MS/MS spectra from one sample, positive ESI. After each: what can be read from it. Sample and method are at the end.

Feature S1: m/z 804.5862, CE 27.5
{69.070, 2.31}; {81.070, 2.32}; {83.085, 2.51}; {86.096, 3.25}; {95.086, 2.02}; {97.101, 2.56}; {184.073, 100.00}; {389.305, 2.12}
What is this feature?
Best ion formula, uncertain: C47H83NO7P+. The spectrum may be mixed. Retention time: 1167 s.

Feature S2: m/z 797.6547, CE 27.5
{57.070, 6.44} (C4H9+); {67.054, 6.32} (C5H7+); {69.070, 2.76}; {71.086, 8.39} (C5H11+); {79.054, 3.56}; {81.070, 7.51} (C6H9+); {82.073, 2.93}; {83.086, 3.95}; {85.101, 5.63} (C6H13+); {86.096, 3.40}; {86.104, 2.21}; {91.054, 5.80} (C7H7+); {92.057, 2.33}; {93.070, 4.60} (C7H9+); {95.085, 8.05} (C7H11+); {96.089, 3.29}; {97.101, 4.10} (C7H13+); {105.070, 3.82}; {109.101, 5.38} (C8H13+); {119.086, 4.05} (C9H11+); {120.089, 2.47}; {123.116, 2.67}; {133.101, 3.13}; {184.073, 100.00}; {185.077, 9.66}; {654.553, 5.90}; {655.558, 5.64}; {656.559, 32.37}
Which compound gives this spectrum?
Likely the lipid SM 41:3;O2 (C46H89N2O6P, [M+H]+). A better scan would help confirm this. The spectrum may be mixed. Retention time: 1168 s.

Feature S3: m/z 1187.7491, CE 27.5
{55.055, 5.87} (C4H7+); {67.054, 33.89} (C5H7+); {69.070, 14.22} (C5H9+); {79.054, 8.33} (C6H7+); {81.070, 49.61} (C6H9+); {83.085, 13.29} (C6H11+); {91.054, 5.42} (C7H7+); {93.070, 14.10} (C7H9+); {95.085, 46.12} (C7H11+); {97.101, 8.87} (C7H13+); {107.085, 9.92} (C8H11+); {109.101, 25.29} (C8H13+); {119.085, 5.79} (C9H11+); {121.101, 14.65} (C9H13+); {123.117, 20.91} (C9H15+); {133.101, 8.87} (C10H13+); {135.117, 9.62} (C10H15+); {137.132, 8.86} (C10H17+); {147.117, 7.24} (C11H15+); {149.132, 6.30} (C11H17+); {161.132, 8.22} (C12H17+); {163.148, 7.75} (C12H19+); {175.148, 8.04} (C13H19+); {245.226, 5.81} (C18H29+); {263.237, 18.91} (C18H31O+); {337.273, 73.63} (C21H37O3+); {599.503, 100.00}; {600.505, 10.00}
Best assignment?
Best ion formula, uncertain: C63H113O16P2+. Retention time: 1169 s.

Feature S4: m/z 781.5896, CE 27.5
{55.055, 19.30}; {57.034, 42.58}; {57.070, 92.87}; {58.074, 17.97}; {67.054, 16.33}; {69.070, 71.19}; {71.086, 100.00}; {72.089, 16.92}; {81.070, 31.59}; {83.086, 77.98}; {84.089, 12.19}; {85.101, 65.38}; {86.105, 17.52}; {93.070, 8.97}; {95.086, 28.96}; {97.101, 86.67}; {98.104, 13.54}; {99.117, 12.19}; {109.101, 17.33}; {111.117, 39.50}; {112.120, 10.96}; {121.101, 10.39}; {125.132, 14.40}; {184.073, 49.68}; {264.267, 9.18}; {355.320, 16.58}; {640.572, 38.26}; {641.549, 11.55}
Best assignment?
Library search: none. No formula scored well. Mass differences fit C2H8NO4P to 640.572. Small ions: 125.132 C9H17+, 121.101 C9H13+, 111.117 C8H15+, 109.101 C8H13+, 99.117 C7H15+, 97.101 C7H13+, 95.086 C7H11+, 93.070 C7H9+, 85.101 C6H13+, 83.086 C6H11+, 81.070 C6H9+, 71.086 C5H11+, 69.070 C5H9+, 67.054 C5H7+, 57.070 C4H9+, 57.034 C3H5O+, 55.055 C4H7+. Retention time: 1169 s.

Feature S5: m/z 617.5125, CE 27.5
{67.054, 22.90} (C5H7+); {69.070, 20.37} (C5H9+); {81.070, 42.94} (C6H9+); {83.085, 24.01} (C6H11+); {93.070, 16.19} (C7H9+); {95.085, 47.73} (C7H11+); {97.101, 21.07} (C7H13+); {107.085, 16.71} (C8H11+); {109.101, 32.67} (C8H13+); {121.101, 20.37} (C9H13+); {123.117, 19.59} (C9H15+); {133.101, 11.69} (C10H13+); {135.116, 17.69} (C10H15+); {137.133, 13.07} (C10H17+); {145.101, 9.64} (C11H13+); {147.117, 11.09} (C11H15+); {149.132, 19.04} (C11H17+); {161.132, 13.33} (C12H17+); {163.148, 15.30} (C12H19+); {243.209, 11.72}; {261.221, 27.05} (C18H29O+); {335.257, 18.75} (C21H35O3+); {337.273, 15.78} (C21H37O3+); {339.290, 28.81} (C21H39O3+); {525.467, 21.13} (C36H61O2+ (loss of C3H8O3)); {543.478, 16.31} (C36H63O3+ (loss of C3H6O2)); {599.503, 33.81} (C39H67O4+ (loss of H2O)); {617.513, 100.00} (C39H69O5+ (precursor))
Annotation?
Best ion formula, uncertain: C39H69O5+. Retention time: 1170 s.

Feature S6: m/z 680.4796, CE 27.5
{55.029, 4.95}; {337.273, 4.54}; {339.288, 3.10}; {439.203, 14.21} (C26H32O4P+); {495.265, 100.00} (C30H40O4P+); {496.268, 2.55}; {551.328, 87.84} (C34H48O4P+); {552.330, 2.35}; {607.390, 39.92} (C38H56O4P+ (loss of C4H11N)); {663.453, 8.83} (C42H64O4P+ (loss of NH3))
What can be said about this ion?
Tentatively Tris(2,4-di-tert-butylphenyl)phosphate, CC(C)(C)c1ccc(OP(=O)(Oc2ccc(C(C)(C)C)cc2C(C)(C)C)Oc2ccc(C(C)(C)C)cc2C(C)(C)C)c(C(C)(C)C)c1 (C42H63O4P, [M+NH4]+). Retention time: 1170 s.
Possible structures for C42H63O4P [M+NH4]+ (probability): Tris(2,4-di-tert-butylphenyl)phosphate, CC(C)(C)c1ccc(OP(=O)(Oc2ccc(C(C)(C)C)cc2C(C)(C)C)Oc2ccc(C(C)(C)C)cc2C(C)(C)C)c(C(C)(C)C)c1, p=0.68; tris(3,5-ditert-butylphenyl) phosphate, CC(C)(C)c1cc(OP(=O)(Oc2cc(C(C)(C)C)cc(C(C)(C)C)c2)Oc2cc(C(C)(C)C)cc(C(C)(C)C)c2)cc(C(C)(C)C)c1, p=0.04; none of these, p=0.28

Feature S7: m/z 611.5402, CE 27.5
{55.055, 24.13} (C4H7+); {57.070, 38.06} (C4H9+); {67.054, 66.65} (C5H7+); {69.034, 58.94} (C4H5O+); {69.070, 48.85} (C5H9+); {71.086, 25.61} (C5H11+); {79.054, 41.19} (C6H7+); {81.070, 77.20} (C6H9+); {83.085, 46.07} (C6H11+); {91.058, 53.03}; {93.070, 54.64} (C7H9+); {95.085, 77.25} (C7H11+); {97.065, 58.35} (C6H9O+); {97.101, 38.84} (C7H13+); {105.070, 26.00} (C8H9+); {107.085, 38.21} (C8H11+); {109.101, 42.90} (C8H13+); {119.085, 38.45} (C9H11+); {121.101, 54.98} (C9H13+); {135.117, 33.69} (C10H15+); {239.094, 40.77}; {285.009, 29.27}; {286.009, 24.65}; {299.061, 26.76}; {307.299, 100.00} (C21H39O+); {355.069, 56.79}; {356.070, 64.50}; {357.068, 25.76}
What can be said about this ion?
Best ion formula, uncertain: C41H71O3+. This ion alone may not settle the call. Retention time: 1173 s.

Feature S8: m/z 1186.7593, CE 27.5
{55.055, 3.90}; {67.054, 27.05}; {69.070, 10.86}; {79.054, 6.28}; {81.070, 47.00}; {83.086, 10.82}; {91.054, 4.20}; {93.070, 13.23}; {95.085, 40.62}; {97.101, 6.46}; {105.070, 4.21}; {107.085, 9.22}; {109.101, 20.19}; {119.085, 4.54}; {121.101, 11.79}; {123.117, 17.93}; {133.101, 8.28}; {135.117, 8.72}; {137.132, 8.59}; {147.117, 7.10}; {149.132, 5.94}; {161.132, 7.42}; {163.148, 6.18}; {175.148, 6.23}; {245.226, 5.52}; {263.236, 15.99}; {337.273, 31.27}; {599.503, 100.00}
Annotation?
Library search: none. No formula scored well. Small ions: 163.148 C12H19+, 161.132 C12H17+, 149.132 C11H17+, 147.117 C11H15+, 137.132 C10H17+, 135.117 C10H15+, 133.101 C10H13+, 123.117 C9H15+, 121.101 C9H13+, 109.101 C8H13+, 107.085 C8H11+, 97.101 C7H13+, 95.085 C7H11+, 93.070 C7H9+, 83.086 C6H11+, 81.070 C6H9+, 79.054 C6H7+, 69.070 C5H9+, 67.054 C5H7+. Retention time: 1175 s.

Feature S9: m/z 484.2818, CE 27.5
{83.085, 71.29} (C6H11+); {89.059, 90.28}; {102.127, 73.00} (C6H16N+); {106.994, 58.35}; {145.101, 62.84} (C11H13+); {287.236, 80.27} (C20H31O+); {321.299, 77.69}; {330.280, 100.00}
Which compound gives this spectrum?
Best ion formula, uncertain: C25H43NO6P+. Retention time: 1176 s.

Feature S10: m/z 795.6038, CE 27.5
{57.070, 23.97} (C4H9+); {67.054, 19.63} (C5H7+); {69.070, 9.80} (C5H9+); {71.086, 23.85} (C5H11+); {79.054, 13.44} (C6H7+); {81.070, 22.29} (C6H9+); {83.086, 10.61} (C6H11+); {85.101, 17.88} (C6H13+); {91.054, 18.57} (C7H7+); {93.070, 15.19} (C7H9+); {95.085, 28.83} (C7H11+); {97.101, 11.35} (C7H13+); {105.070, 13.27} (C8H9+); {107.086, 5.57} (C8H11+); {109.101, 13.81} (C8H13+); {111.117, 5.19} (C8H15+); {117.070, 6.08} (C9H9+); {119.085, 14.89} (C9H11+); {121.101, 6.40} (C9H13+); {123.117, 6.92} (C9H15+); {131.085, 7.67} (C10H11+); {133.101, 9.86} (C10H13+); {137.132, 5.18} (C10H17+); {184.073, 31.05}; {341.305, 10.54} (C21H41O3+); {357.298, 5.61}; {653.549, 11.11}; {654.553, 100.00}
What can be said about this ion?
Best ion formula, uncertain: C45H84N2O7P+. This ion alone may not settle the call. The spectrum may be mixed. Retention time: 1176 s.

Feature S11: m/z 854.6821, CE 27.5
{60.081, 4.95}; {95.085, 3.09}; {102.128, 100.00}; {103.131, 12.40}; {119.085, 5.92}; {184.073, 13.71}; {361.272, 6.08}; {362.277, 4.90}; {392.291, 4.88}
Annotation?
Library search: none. No formula scored well. Small ions: 119.085 C9H11+, 102.128 C6H16N+. Retention time: 1176 s.

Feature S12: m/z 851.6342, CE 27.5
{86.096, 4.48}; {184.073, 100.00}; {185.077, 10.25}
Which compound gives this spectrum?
Best ion formula, uncertain: C49H89NO8P+. Retention time: 1180 s.

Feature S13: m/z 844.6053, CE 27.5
{55.055, 5.36} (C4H7+); {57.070, 9.22} (C4H9+); {67.054, 10.21} (C5H7+); {69.070, 16.47} (C5H9+); {71.086, 5.87} (C5H11+); {81.070, 23.66} (C6H9+); {83.085, 21.45} (C6H11+); {85.101, 5.13} (C6H13+); {86.096, 4.16} (C5H12N+); {95.085, 26.42} (C7H11+); {97.101, 19.89} (C7H13+); {107.085, 4.66} (C8H11+); {109.101, 19.30} (C8H13+); {111.117, 11.30} (C8H15+); {121.101, 13.34} (C9H13+); {123.117, 9.03} (C9H15+); {135.117, 11.82} (C10H15+); {141.127, 3.62}; {149.132, 6.45} (C11H17+); {184.073, 10.97}; {197.080, 4.19} (C10H13O4+); {247.241, 3.67}; {265.253, 11.52} (C18H33O+); {321.315, 13.37} (C22H41O+); {339.289, 5.65} (C21H39O3+); {352.286, 9.44}; {395.351, 4.36} (C25H47O3+); {659.597, 100.00} (C43H79O4+)
What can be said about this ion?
C46H87NO10P+; most likely C46H86NO10P as [M+H]+. No structure assigned. Retention time: 1182 s.

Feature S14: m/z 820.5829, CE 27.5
{57.070, 5.72} (C4H9+); {67.054, 4.55} (C5H7+); {69.070, 2.38}; {71.086, 6.29} (C5H11+); {79.054, 3.45}; {81.070, 8.24} (C6H9+); {83.085, 3.96}; {85.101, 4.31} (C6H13+); {86.096, 5.21} (C5H12N+); {91.054, 4.34} (C7H7+); {93.070, 4.97} (C7H9+); {95.086, 7.93} (C7H11+); {97.101, 3.51}; {105.070, 3.02}; {107.086, 2.45}; {109.101, 5.08} (C8H13+); {111.117, 2.53}; {117.070, 2.28}; {119.086, 3.37}; {121.102, 2.38}; {123.117, 2.45}; {131.086, 4.08} (C10H11+); {133.101, 2.08}; {145.101, 2.78}; {184.073, 100.00}; {369.334, 2.34}; {635.581, 2.22}; {679.565, 21.92} (C45H75O4+)
Best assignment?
Ion formula C47H83NO8P+; adduct and structure open. A better scan would help confirm this. Retention time: 1184 s.

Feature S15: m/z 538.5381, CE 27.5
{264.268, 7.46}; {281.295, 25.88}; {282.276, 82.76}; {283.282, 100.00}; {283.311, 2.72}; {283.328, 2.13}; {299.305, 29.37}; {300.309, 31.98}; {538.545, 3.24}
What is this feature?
Ion formula C34H69N2O2+; adduct and structure open. What was isolated is the M+1 isotope of that ion. Retention time: 1189 s.

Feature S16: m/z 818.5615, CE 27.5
{86.096, 5.43} (C5H12N+); {95.085, 2.06}; {120.966, 7.26}; {164.008, 10.68} (C2H8NNaO4P+); {184.073, 100.00}; {185.077, 32.20}; {186.078, 26.66}; {187.081, 4.58}; {633.580, 7.90}; {655.565, 3.14}; {677.547, 7.54} (C43H74NaO4+)
Annotation?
Best ion formula, uncertain: C45H82NNaO8P+. Likely class: Glycerophospholipids. This ion alone may not settle the call. The spectrum may be mixed. Retention time: 1190 s.

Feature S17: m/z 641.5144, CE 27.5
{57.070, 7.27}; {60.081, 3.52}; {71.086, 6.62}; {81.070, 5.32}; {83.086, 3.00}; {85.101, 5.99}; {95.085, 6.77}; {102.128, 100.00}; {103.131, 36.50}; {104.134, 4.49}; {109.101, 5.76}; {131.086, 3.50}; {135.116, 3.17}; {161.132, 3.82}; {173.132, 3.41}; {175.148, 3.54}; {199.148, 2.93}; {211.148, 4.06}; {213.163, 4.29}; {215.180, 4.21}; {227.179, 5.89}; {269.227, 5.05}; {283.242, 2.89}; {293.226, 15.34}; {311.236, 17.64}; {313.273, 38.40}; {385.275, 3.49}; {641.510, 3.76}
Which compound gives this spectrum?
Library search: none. No formula scored well. Small ions: 109.101 C8H13+, 102.128 C6H16N+, 95.085 C7H11+, 85.101 C6H13+, 81.070 C6H9+, 71.086 C5H11+, 57.070 C4H9+. Retention time: 1191 s.

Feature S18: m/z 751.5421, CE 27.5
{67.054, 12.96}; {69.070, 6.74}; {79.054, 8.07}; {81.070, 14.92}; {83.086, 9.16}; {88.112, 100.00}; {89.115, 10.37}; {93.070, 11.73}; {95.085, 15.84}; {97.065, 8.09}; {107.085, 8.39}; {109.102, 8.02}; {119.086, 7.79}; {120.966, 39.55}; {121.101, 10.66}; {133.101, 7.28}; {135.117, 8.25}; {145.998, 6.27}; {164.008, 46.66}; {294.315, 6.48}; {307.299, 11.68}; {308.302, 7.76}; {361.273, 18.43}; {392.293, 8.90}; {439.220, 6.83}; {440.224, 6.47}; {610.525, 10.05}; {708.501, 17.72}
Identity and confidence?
Likely the lipid PE O-36:3 (C41H78NO7P, [M+Na]+). What was isolated is the M+1 isotope of that ion. Retention time: 1193 s.

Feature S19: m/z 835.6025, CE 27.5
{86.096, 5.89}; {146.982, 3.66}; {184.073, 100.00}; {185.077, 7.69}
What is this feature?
[M+H]+ of PC 40:6, C48H84NO8P. What was isolated is the M+1 isotope of that ion. Retention time: 1195 s.

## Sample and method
MS platform: Thermo Q Exactive Orbitrap
Run details: run type: pooled QC; method: positive mode; genotype: WT; sample source: Heart; treatment: High Fat Diet; chromatography: Reversed phase; Imtakt Cadenza CD-C18 (150 x 2.1mm, 3um)
Data set: Effect of high fat diet on heart lipidome in CHCHD10 mutant mice
